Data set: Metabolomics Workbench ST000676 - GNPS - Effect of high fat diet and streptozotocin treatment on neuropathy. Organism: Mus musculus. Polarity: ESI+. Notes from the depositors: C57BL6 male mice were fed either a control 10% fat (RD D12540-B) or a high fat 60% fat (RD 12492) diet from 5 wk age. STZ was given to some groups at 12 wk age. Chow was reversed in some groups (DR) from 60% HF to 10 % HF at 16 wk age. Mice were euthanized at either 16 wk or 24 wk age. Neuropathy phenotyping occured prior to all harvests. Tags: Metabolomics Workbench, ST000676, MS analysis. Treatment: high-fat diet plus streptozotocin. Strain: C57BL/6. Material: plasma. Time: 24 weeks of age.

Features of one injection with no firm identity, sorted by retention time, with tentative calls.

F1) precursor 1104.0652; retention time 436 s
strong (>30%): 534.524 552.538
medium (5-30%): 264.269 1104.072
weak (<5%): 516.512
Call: Tentative composition C70H139N2O6+. Much of the strong signal is not assigned to this ion.

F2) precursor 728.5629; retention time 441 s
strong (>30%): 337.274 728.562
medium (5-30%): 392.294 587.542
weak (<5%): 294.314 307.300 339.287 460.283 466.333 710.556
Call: A weak lead: PE O-36:3, C41H78NO7P, [M+H]+.
Peaks: m/z 307.300 C21H39O+ | m/z 337.274 C21H37O3+ | m/z 460.283 C23H43NO6P+ | m/z 587.542 C39H71O3+ | m/z 728.562 C41H79NO7P+ (precursor)

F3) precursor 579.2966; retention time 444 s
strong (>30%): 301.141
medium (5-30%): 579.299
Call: Tentative composition C32H44NaO8+. This scan alone may not settle the call.

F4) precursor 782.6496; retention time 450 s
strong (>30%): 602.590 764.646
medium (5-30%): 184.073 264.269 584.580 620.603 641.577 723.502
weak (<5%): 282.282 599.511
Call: Composition C46H88NO8+; not identified further. This scan alone may not settle the call.

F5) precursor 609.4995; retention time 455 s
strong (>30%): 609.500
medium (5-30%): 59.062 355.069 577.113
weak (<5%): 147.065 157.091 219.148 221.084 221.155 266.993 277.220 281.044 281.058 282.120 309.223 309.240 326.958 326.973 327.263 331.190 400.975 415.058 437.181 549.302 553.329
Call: Likely siloxane background ion. This scan alone may not settle the call.

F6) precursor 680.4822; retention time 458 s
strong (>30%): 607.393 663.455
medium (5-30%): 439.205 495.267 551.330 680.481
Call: [M+NH4]+ of C42H63O4P; best candidate, uncertain: Tris(2,4-di-tert-butylphenyl)phosphate, CC(C)(C)c1ccc(OP(=O)(Oc2ccc(C(C)(C)C)cc2C(C)(C)C)Oc2ccc(C(C)(C)C)cc2C(C)(C)C)c(C(C)(C)C)c1. Class: Organic phosphoric acids and derivatives.
Peaks: m/z 439.205 C26H32O4P+ | m/z 495.267 C30H40O4P+ | m/z 551.330 C34H48O4P+ | m/z 607.393 C38H56O4P+ (loss of C4H11N) | m/z 663.455 C42H64O4P+ (loss of NH3) | m/z 680.481 C42H67NO4P+ (precursor)
Chance of each structure for C42H63O4P [M+NH4]+: Tris(2,4-di-tert-butylphenyl)phosphate, CC(C)(C)c1ccc(OP(=O)(Oc2ccc(C(C)(C)C)cc2C(C)(C)C)Oc2ccc(C(C)(C)C)cc2C(C)(C)C)c(C(C)(C)C)c1 0.61 | tris(3,5-ditert-butylphenyl) phosphate, CC(C)(C)c1cc(OP(=O)(Oc2cc(C(C)(C)C)cc(C(C)(C)C)c2)Oc2cc(C(C)(C)C)cc(C(C)(C)C)c2)cc(C(C)(C)C)c1 0.04 | other 0.35

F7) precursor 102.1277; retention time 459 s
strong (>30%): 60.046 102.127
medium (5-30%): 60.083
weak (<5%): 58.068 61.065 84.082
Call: Tentative composition C6H16N+. Much of the strong signal is not assigned to this ion.

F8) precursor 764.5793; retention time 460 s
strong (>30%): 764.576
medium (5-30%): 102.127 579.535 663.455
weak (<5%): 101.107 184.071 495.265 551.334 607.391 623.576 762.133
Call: Low-mass fragments fit 102.127 C6H16N+, 101.107 C5H13N2+. No formula scored well. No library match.

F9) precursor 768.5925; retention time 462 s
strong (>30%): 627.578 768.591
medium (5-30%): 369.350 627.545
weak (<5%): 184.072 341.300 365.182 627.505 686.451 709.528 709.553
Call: Tentative composition C44H83NO7P+.

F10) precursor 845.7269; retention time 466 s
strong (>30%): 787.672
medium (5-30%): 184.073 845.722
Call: Likely the lipid HexCer 42:1;O3 (C48H93NO9, [M+NH4]+). This scan alone may not settle the call.
Peaks: m/z 787.672 C45H91N2O8+ (loss of C3H6O) | m/z 845.722 C48H97N2O9+ (precursor)

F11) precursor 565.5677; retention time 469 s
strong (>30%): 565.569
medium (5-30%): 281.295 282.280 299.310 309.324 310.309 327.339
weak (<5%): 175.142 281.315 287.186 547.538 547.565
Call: Likely N-[2-(hexadecanoylamino)ethyl]octadecanamide, CCCCCCCCCCCCCCCCCC(=O)NCCNC(=O)CCCCCCCCCCCCCCC or a close isomer (C36H72N2O2, [M+H]+). Class: Fatty Acyls.
Peaks: m/z 281.295 C18H37N2+ | m/z 282.280 C18H36NO+ | m/z 309.324 C20H41N2+ | m/z 310.309 C20H40NO+ | m/z 327.339 C20H43N2O+ | m/z 565.569 C36H73N2O2+ (precursor)
Chance of each structure for C36H72N2O2 [M+H]+: N-[2-(hexadecanoylamino)ethyl]octadecanamide, CCCCCCCCCCCCCCCCCC(=O)NCCNC(=O)CCCCCCCCCCCCCCC 0.73 | other 0.27

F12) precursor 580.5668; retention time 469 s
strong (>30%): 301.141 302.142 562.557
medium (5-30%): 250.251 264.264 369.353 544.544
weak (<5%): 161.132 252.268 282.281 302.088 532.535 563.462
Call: Composition C37H74NO3+; not identified further. Much of the strong signal is not assigned to this ion.

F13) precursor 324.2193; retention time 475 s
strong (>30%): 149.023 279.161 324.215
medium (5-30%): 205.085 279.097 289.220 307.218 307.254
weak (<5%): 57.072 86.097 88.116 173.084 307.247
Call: Composition C18H30NO4+; not identified further. This scan alone may not settle the call.
Peaks: m/z 86.097 C5H12N+ | m/z 149.023 C8H5O3+ | m/z 279.161 C16H23O4+ (loss of C2H7N) | m/z 324.215 C18H30NO4+ (precursor)

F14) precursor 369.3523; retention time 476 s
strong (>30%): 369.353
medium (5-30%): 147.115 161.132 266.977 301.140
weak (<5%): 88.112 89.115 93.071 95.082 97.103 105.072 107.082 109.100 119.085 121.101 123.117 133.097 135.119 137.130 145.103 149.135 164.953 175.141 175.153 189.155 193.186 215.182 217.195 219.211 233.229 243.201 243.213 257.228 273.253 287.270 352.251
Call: Tentative composition C27H45+. Possibly formed in the source.

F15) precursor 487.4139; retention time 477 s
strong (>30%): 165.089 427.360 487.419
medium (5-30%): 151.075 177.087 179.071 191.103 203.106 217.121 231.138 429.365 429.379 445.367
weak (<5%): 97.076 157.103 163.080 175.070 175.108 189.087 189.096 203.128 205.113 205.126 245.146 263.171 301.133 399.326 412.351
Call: Mass differences fit C3H6 to 445.367. Low-mass fragments fit 97.076 C5H9N2+. No formula scored well. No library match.

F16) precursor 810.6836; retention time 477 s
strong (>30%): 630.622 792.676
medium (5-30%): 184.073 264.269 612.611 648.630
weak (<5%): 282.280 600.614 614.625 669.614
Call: A weak lead: HexCer 42:2;O2, C48H91NO8, [M+H]+.
Peaks: m/z 264.269 C18H34N+ | m/z 612.611 C42H78NO+ | m/z 630.622 C42H80NO2+ | m/z 648.630 C42H82NO3+ | m/z 792.676 C48H90NO7+ (loss of H2O)
